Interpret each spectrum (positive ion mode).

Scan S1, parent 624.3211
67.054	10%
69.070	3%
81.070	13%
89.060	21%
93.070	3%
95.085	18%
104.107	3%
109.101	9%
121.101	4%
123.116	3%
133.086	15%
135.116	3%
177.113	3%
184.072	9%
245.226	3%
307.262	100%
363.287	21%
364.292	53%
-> A weak lead: LPI 20:3, C29H51O12P, [M+H]+. What was isolated is the M+1 isotope of that ion. Estimated probability 0.67. The spectrum may be mixed. Observed at 301 s. CE 27.5.

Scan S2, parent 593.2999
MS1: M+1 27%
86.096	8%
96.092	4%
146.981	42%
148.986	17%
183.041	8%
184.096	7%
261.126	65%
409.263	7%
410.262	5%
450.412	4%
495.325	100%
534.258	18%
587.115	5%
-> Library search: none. No formula scored well. Neutral losses: H3PO4 to 495.325. Small ions: 86.096 C5H12N+. Observed at 304 s. CE 27.5.

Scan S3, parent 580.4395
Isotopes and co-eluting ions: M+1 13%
81.070	3%
89.060	8% C4H9O2+
95.085	3%
133.086	7% C6H13O3+
245.226	2%
307.263	100% C20H35O2+
-> Ion C30H62NO9+, likely [M+NH4]+ of C30H58O9; structure open. Estimated probability 0.78. Observed at 304 s. CE 27.5.
Ranked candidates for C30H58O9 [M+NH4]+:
  CCCCCCC(O)CC=CCCCCCCCC(=O)OCCOCCOCCOCCOCCOCCO (in silico): 0.14
  not listed: 0.86

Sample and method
MS platform: Thermo Q Exactive Orbitrap
Method: positive mode
Run type: pooled QC
This injection: material: Heart; genotype: CHCHD10 S55L Het; chromatography: Reversed phase; Imtakt Cadenza CD-C18 (150 x 2.1mm, 3um); treatment: High Fat Diet
Data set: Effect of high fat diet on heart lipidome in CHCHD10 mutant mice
